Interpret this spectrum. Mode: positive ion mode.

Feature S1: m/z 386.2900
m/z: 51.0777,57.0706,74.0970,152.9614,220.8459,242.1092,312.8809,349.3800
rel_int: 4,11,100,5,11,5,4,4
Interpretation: Ion formula probably C21H40NO5+. Confidence 0.84. Retention time: 9.3 min.
Fragment ions: 74.0970: C4H12N+ | 57.0706: C4H9+

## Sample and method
Sample origin: Tolypothrix tenuis SAG 94.79
Mass spectrometer: Q Exactive HF
Study design: Twenty cyanobacterial strains were grown in shaking flasks to build reference metabolomes for microbeMASST. Supernatants were extracted by solid phase extraction and cell pellets with 80% methanol, so each strain is measured in two extract types.
Run details: setting: shaking flask culture; material: culture supernatant; extract: solid phase extraction
Title: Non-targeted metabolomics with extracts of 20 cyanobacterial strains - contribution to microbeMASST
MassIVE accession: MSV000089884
